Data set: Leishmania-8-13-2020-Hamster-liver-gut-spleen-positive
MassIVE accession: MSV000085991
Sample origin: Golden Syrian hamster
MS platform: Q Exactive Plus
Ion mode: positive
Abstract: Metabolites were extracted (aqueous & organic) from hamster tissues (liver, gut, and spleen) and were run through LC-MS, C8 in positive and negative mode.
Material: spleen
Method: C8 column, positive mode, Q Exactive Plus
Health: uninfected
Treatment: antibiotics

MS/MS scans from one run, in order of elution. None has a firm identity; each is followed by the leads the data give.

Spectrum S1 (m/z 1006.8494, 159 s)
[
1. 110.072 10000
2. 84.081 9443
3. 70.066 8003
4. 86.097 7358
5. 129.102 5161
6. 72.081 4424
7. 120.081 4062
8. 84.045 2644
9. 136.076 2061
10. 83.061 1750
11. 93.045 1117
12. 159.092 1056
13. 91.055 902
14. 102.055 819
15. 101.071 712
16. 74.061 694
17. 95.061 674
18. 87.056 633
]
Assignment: Fragments with one fitting formula: 120.081 C8H10N+, 110.072 C5H8N3+, 86.097 C5H12N+, 84.081 C5H10N+, 84.045 C4H6NO+, 83.061 C4H7N2+, 72.081 C4H10N+, 70.066 C4H8N+. No confident formula. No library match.

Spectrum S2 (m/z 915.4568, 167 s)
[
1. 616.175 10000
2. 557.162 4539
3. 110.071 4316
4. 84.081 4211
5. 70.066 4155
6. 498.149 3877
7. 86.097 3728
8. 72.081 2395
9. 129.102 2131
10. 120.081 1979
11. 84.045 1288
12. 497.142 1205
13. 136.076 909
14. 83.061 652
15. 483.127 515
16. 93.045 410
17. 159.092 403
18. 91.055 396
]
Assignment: Fragments with one fitting formula: 120.081 C8H10N+, 110.071 C5H8N3+, 86.097 C5H12N+, 84.081 C5H10N+, 84.045 C4H6NO+, 83.061 C4H7N2+, 72.081 C4H10N+, 70.066 C4H8N+. No confident formula. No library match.

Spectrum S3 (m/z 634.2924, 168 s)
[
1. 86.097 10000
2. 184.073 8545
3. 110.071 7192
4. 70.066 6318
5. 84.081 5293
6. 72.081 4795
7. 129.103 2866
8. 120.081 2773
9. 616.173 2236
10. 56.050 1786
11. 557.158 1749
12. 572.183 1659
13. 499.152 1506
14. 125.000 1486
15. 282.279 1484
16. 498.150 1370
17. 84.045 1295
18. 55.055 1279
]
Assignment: Fragments with one fitting formula: 120.081 C8H10N+, 110.071 C5H8N3+, 86.097 C5H12N+, 84.081 C5H10N+, 84.045 C4H6NO+, 72.081 C4H10N+, 70.066 C4H8N+, 56.050 C3H6N+. No confident formula. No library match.

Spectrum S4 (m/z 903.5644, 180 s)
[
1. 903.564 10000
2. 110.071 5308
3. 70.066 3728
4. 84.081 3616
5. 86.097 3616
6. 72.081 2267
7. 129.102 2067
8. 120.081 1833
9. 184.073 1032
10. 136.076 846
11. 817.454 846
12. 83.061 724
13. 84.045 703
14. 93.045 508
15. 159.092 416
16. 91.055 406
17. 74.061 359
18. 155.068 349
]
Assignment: Fragments with one fitting formula: 120.081 C8H10N+, 110.071 C5H8N3+, 86.097 C5H12N+, 84.081 C5H10N+, 84.045 C4H6NO+, 83.061 C4H7N2+, 72.081 C4H10N+, 70.066 C4H8N+. No confident formula. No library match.

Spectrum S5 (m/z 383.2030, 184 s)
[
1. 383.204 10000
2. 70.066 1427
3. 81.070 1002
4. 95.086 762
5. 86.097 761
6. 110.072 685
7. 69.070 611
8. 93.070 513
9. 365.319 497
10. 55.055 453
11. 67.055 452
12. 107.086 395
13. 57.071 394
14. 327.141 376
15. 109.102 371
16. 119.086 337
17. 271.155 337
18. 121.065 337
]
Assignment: Neutral losses: C4H8 to 327.141. Fragments with one fitting formula: 110.072 C5H8N3+, 95.086 C7H11+, 93.070 C7H9+, 86.097 C5H12N+, 81.070 C6H9+, 70.066 C4H8N+, 69.070 C5H9+, 55.055 C4H7+. Ranked ion formulas (unconfirmed): C16H27N6O5+ (95% of fragment height). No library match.

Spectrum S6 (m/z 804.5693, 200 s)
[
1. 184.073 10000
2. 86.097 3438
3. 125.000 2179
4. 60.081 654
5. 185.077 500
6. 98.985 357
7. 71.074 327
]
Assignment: Ion formula probably C43H83NO10P+.

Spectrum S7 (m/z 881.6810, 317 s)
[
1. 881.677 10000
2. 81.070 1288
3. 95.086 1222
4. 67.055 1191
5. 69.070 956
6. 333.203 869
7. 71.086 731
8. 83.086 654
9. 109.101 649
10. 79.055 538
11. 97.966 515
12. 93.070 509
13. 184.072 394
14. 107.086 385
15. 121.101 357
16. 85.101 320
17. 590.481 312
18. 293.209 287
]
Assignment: Fragments with one fitting formula: 109.101 C8H13+, 95.086 C7H11+, 83.086 C6H11+, 81.070 C6H9+, 79.055 C6H7+, 71.086 C5H11+, 69.070 C5H9+, 67.055 C5H7+. No confident formula. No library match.

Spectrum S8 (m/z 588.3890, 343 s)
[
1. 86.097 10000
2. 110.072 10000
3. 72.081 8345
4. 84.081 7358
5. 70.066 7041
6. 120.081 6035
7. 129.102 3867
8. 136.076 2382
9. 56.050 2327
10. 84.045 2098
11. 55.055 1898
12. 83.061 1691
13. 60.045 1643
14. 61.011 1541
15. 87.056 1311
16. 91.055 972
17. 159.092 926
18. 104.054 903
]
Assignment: Fragments with one fitting formula: 120.081 C8H10N+, 110.072 C5H8N3+, 86.097 C5H12N+, 84.081 C5H10N+, 84.045 C4H6NO+, 72.081 C4H10N+, 70.066 C4H8N+, 56.050 C3H6N+. No confident formula. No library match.

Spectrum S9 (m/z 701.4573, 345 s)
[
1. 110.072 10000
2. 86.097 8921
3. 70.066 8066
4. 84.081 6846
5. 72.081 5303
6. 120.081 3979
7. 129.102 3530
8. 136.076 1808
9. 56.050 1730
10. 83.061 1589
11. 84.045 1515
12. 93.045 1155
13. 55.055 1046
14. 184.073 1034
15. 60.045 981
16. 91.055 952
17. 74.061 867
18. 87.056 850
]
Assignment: Fragments with one fitting formula: 120.081 C8H10N+, 110.072 C5H8N3+, 86.097 C5H12N+, 84.081 C5H10N+, 83.061 C4H7N2+, 72.081 C4H10N+, 70.066 C4H8N+, 56.050 C3H6N+. No confident formula. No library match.

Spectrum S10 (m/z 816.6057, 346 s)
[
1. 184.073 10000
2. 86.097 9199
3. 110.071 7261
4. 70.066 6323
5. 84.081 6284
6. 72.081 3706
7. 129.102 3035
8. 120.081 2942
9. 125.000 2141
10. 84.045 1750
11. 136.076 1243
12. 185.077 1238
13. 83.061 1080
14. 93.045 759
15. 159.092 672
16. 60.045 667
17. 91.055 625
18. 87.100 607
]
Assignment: Ion formula probably C43H88NNaO9P+. Another ion of the same compound would help confirm this.

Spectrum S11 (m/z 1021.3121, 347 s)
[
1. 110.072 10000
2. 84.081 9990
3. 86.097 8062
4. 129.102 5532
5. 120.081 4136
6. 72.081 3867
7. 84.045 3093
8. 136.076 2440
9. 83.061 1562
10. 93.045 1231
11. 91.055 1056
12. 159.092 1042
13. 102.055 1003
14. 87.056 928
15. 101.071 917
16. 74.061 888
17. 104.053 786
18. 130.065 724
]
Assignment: Fragments with one fitting formula: 120.081 C8H10N+, 110.072 C5H8N3+, 93.045 C5H5N2+, 86.097 C5H12N+, 84.081 C5H10N+, 84.045 C4H6NO+, 83.061 C4H7N2+, 72.081 C4H10N+. No confident formula. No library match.

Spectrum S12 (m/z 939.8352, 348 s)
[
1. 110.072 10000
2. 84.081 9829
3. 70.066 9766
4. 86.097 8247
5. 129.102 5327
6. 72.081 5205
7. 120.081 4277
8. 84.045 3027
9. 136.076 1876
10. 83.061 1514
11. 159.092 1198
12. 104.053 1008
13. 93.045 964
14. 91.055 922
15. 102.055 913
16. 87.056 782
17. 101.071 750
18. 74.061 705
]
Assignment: Fragments with one fitting formula: 120.081 C8H10N+, 110.072 C5H8N3+, 86.097 C5H12N+, 84.081 C5H10N+, 84.045 C4H6NO+, 83.061 C4H7N2+, 72.081 C4H10N+, 70.066 C4H8N+. No confident formula. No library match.

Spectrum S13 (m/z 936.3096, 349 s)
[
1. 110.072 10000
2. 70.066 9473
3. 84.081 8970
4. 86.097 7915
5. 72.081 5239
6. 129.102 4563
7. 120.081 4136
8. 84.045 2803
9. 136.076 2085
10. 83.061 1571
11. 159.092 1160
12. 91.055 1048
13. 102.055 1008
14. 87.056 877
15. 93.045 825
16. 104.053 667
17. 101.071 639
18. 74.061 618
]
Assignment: Fragments with one fitting formula: 120.081 C8H10N+, 110.072 C5H8N3+, 86.097 C5H12N+, 84.081 C5H10N+, 84.045 C4H6NO+, 83.061 C4H7N2+, 72.081 C4H10N+, 70.066 C4H8N+. No confident formula. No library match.

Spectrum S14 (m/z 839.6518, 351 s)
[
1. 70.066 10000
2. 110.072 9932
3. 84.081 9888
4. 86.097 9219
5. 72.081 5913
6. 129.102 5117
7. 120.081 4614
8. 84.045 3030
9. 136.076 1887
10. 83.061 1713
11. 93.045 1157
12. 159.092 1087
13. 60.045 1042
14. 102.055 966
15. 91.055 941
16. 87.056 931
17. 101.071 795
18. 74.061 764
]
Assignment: Fragments with one fitting formula: 120.081 C8H10N+, 110.072 C5H8N3+, 86.097 C5H12N+, 84.081 C5H10N+, 84.045 C4H6NO+, 83.061 C4H7N2+, 72.081 C4H10N+, 70.066 C4H8N+. No confident formula. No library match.

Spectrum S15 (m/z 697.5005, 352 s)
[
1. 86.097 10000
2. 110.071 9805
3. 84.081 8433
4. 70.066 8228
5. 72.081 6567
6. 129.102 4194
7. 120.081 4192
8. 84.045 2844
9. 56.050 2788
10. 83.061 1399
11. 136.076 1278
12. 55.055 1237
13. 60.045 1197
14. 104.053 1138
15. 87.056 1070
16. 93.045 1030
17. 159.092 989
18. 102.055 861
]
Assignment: Fragments with one fitting formula: 120.081 C8H10N+, 110.071 C5H8N3+, 86.097 C5H12N+, 84.081 C5H10N+, 84.045 C4H6NO+, 72.081 C4H10N+, 70.066 C4H8N+, 56.050 C3H6N+. No confident formula. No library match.
